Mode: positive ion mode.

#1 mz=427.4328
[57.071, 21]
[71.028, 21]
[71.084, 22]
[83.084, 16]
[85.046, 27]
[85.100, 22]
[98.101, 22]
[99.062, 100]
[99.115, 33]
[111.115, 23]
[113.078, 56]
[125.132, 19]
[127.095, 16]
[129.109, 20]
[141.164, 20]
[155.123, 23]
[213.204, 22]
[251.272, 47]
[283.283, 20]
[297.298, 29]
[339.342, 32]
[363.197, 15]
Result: No annotation. Retention time: 15.7 min.

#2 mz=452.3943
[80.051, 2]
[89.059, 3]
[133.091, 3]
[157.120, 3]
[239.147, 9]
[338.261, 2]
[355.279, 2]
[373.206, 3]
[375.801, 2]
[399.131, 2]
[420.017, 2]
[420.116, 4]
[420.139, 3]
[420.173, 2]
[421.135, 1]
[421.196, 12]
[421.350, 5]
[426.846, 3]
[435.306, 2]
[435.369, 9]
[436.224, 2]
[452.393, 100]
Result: Ion formula C24H54NO6+; adduct and structure open. A better scan would help confirm this. Retention time: 15.4 min.

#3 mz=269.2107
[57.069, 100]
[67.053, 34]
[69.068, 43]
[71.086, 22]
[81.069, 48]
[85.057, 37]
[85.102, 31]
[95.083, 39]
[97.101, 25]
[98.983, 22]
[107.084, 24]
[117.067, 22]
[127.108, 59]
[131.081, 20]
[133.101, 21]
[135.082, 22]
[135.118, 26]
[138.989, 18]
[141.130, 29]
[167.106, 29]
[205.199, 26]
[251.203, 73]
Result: Ion formula probably C16H29O3+. Confidence 0.81. Retention time: 15.6 min.
Structure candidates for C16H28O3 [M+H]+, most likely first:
- COC(C)(C)CCCC(C)CC=CC(C)=CC(=O)O, p=12%
- none of these, p=88%
Peaks:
- 57.069 = C4H9+
- 67.053 = C5H7+
- 69.068 = C5H9+
- 71.086 = C5H11+
- 81.069 = C6H9+
- 85.102 = C6H13+
- 97.101 = C7H13+
- 107.084 = C8H11+
- 133.101 = C10H13+
- 135.082 = C9H11O+
- 135.118 = C10H15+
- 167.106 = C10H15O2+
- 251.203 = C16H27O2+ (loss of H2O)

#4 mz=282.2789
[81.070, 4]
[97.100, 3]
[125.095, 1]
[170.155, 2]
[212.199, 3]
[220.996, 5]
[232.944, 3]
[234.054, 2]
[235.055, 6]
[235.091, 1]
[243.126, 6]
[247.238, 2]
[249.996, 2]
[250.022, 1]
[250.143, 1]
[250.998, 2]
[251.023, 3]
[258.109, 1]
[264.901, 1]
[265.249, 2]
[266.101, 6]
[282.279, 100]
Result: Ion formula C18H36NO+; adduct and structure open. A better scan would help confirm this. Retention time: 15.6 min.

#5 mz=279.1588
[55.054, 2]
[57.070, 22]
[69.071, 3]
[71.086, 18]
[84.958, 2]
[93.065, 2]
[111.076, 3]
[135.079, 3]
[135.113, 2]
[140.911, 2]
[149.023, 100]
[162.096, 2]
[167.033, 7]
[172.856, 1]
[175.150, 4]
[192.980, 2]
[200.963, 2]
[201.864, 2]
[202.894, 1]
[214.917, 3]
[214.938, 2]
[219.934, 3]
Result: [M+H]+ of C16H22O4; a weak lead is MEHP, CCCCC(CC)COC(=O)c1ccccc1C(=O)O or something close to it. Class: Benzene and substituted derivatives. Confidence 0.64. Retention time: 15.5 min.
Structure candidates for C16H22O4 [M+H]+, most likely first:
- MEHP, CCCCC(CC)COC(=O)c1ccccc1C(=O)O, p=48%
- Octyl hydrogen phthalate, CCCCCCCCOC(=O)c1ccccc1C(=O)O, p=4%
- none of these, p=48%
Peaks:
- 57.070 = C4H9+
- 71.086 = C5H11+
- 149.023 = C8H5O3+
- 167.033 = C8H7O4+
- 175.150 = C13H19+

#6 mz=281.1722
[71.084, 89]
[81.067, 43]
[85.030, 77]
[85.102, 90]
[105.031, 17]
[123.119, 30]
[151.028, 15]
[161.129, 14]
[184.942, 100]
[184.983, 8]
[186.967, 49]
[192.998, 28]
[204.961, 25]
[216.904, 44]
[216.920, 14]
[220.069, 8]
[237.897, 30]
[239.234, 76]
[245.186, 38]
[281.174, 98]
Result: Ion formula C14H26NaO4+; adduct and structure open. A better scan would help confirm this. Retention time: 15.6 min.

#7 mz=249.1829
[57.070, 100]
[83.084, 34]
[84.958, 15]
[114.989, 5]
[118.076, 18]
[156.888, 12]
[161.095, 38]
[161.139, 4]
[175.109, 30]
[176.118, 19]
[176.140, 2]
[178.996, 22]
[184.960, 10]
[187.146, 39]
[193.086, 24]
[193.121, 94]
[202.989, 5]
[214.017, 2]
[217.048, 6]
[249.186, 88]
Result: Tentatively 3',5'-Bis(tert-butyl)-4'-hydroxyacetophenone, CC(=O)c1cc(C(C)(C)C)c(O)c(C(C)(C)C)c1 (C16H24O2, [M+H]+). A better scan would help confirm this. Confidence 0.53. Retention time: 15.5 min.
Structure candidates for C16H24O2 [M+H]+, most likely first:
- 3',5'-Bis(tert-butyl)-4'-hydroxyacetophenone, CC(=O)c1cc(C(C)(C)C)c(O)c(C(C)(C)C)c1, p=53%
- none of these, p=47%
Peaks:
- 57.070 = C4H9+
- 161.095 = C11H13O+ (loss of C5H12O)
- 193.121 = C12H17O2+ (loss of C4H8)
- 249.186 = C16H25O2+ (precursor)

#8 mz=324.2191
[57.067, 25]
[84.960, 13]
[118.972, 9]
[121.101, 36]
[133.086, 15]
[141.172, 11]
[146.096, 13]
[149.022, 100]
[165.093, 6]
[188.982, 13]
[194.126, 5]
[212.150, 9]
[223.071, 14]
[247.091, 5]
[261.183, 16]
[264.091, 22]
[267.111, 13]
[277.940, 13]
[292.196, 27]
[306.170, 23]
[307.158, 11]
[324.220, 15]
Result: Ion formula probably C18H30NO4+. Retention time: 15.6 min.

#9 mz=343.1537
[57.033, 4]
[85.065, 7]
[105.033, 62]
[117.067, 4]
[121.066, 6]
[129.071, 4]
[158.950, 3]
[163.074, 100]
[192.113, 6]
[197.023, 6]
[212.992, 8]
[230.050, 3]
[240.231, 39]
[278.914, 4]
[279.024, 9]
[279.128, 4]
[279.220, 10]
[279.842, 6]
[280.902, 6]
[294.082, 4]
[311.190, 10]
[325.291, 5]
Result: [M+H]+ of C20H22O5; a weak lead is Di(propylene glycol) dibenzoate, CC(COCC(C)OC(=O)c1ccccc1)OC(=O)c1ccccc1 or something close to it. Confidence 0.58. Retention time: 15.5 min.
Structure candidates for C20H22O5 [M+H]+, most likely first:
- Di(propylene glycol) dibenzoate, CC(COCC(C)OC(=O)c1ccccc1)OC(=O)c1ccccc1, p=42%
- 2-(2-benzoyloxypropoxy)propyl benzoate, CC(COC(=O)c1ccccc1)OCC(C)OC(=O)c1ccccc1, p=22%
- 3-(3-benzoyloxypropoxy)propyl benzoate, O=C(OCCCOCCCOC(=O)c1ccccc1)c1ccccc1, p=9%
- none of these, p=27%
Peaks:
- 85.065 = C5H9O+
- 105.033 = C7H5O+
- 121.066 = C8H9O+
- 163.074 = C10H11O2+

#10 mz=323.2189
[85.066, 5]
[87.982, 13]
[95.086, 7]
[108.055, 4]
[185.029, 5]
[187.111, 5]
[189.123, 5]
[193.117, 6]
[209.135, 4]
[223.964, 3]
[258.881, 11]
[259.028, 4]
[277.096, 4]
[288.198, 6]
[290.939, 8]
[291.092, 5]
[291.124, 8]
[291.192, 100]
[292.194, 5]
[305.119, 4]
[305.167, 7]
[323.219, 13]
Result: Candidate ion formulas, none certain: C14H31N2O6+ (38% of fragment height). Mass differences fit CH4O to 291.192. Retention time: 15.5 min.

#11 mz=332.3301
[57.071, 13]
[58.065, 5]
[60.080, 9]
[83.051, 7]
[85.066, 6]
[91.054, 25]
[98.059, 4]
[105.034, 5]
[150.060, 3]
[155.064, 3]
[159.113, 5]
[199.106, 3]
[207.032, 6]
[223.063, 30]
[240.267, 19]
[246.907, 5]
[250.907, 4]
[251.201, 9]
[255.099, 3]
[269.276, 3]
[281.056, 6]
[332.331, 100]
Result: Ion formula probably C23H42N+. Retention time: 15.4 min.

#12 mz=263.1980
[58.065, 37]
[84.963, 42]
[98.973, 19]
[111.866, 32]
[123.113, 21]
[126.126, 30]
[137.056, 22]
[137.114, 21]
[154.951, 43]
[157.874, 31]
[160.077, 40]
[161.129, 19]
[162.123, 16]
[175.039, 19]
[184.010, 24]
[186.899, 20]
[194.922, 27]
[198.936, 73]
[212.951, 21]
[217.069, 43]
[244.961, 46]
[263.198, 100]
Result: Ion formula probably C15H28NaO2+. Another ion of the same compound would help confirm this. Some main peaks are unassigned, so the spectrum may be mixed. Retention time: 15.4 min.

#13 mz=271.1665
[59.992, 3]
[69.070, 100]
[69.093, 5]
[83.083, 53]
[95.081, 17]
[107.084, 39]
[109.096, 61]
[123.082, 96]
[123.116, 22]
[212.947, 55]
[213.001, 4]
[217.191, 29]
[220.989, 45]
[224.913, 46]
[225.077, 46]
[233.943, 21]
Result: Ion formula C16H24NaO2+; adduct and structure open. Another ion of the same compound would help confirm this. Some main peaks are unassigned, so the spectrum may be mixed. Retention time: 15.4 min.

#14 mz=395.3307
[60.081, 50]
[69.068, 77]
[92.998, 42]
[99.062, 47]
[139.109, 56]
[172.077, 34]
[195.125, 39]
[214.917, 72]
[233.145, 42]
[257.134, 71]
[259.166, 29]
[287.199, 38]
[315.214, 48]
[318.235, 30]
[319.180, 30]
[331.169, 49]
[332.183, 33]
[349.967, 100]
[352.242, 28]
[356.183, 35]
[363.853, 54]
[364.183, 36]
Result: No confident match or formula. Retention time: 15.4 min.

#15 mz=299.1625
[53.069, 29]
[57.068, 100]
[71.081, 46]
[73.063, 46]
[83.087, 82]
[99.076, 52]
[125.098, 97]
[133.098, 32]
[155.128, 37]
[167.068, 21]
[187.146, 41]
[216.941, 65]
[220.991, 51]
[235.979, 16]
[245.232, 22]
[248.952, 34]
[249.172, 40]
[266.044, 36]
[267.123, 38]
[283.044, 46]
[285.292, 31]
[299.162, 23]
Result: No annotation. Retention time: 15.4 min.

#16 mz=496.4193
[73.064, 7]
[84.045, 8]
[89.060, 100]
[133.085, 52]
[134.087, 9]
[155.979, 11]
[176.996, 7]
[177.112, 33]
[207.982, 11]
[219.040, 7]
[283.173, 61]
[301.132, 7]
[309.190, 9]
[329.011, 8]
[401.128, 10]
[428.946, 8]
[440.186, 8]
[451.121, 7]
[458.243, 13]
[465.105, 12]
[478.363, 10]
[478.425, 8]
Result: No annotation. Retention time: 15.5 min.

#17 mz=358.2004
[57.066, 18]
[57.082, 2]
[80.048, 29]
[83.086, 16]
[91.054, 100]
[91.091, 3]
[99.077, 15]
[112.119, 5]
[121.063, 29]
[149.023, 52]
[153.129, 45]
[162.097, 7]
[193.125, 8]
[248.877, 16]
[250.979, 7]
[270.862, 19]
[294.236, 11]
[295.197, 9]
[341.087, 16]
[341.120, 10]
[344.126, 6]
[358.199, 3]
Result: Ion formula probably C21H28NO4+. A better scan would help confirm this. Confidence 0.85. Retention time: 15.6 min.
Peaks:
- 80.048 = C5H6N+
- 83.086 = C6H11+
- 91.054 = C7H7+
- 121.063 = C8H9O+
- 149.023 = C8H5O3+
- 153.129 = C10H17O+
- 358.199 = C21H28NO4+ (precursor)

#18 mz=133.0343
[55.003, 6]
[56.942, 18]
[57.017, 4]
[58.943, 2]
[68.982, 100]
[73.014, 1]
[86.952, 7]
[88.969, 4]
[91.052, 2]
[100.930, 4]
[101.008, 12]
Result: Probably not a sample metabolite as such: magnesium adduct ion, MgC3H9O4+. Confidence 0.74. Retention time: 15.6 min.

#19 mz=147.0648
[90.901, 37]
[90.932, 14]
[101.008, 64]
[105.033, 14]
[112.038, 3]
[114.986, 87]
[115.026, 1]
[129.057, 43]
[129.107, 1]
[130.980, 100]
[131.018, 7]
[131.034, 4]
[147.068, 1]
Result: Ion formula C6H11O4+; adduct and structure open. A better scan would help confirm this. Some main peaks are unassigned, so the spectrum may be mixed. Retention time: 15.6 min.

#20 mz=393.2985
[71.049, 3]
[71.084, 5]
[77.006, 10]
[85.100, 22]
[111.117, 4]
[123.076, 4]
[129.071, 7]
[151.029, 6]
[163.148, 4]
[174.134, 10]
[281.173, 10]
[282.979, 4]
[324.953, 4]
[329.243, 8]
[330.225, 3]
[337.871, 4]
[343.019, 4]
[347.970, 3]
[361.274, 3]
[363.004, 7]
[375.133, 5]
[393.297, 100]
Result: Mass differences fit CH4O to 361.274. Retention time: 15.5 min.

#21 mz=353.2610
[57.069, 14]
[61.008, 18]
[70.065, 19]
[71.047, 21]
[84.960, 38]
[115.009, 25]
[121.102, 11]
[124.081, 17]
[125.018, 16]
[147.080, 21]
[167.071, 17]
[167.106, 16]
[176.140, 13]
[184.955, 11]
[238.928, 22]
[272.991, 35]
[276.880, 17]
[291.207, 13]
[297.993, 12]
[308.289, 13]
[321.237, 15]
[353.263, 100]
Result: No annotation. Retention time: 15.4 min.

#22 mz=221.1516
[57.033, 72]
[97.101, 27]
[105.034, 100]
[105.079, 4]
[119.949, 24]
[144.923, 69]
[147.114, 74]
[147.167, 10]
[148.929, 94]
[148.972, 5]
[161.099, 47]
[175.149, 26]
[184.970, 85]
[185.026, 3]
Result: Ion formula C12H22NaO2+; adduct and structure open. Another ion of the same compound would help confirm this. Retention time: 15.5 min.

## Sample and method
Mass spectrometer: 6545 Q-TOF LC/MS
Sample metadata: run type: blank
Dataset: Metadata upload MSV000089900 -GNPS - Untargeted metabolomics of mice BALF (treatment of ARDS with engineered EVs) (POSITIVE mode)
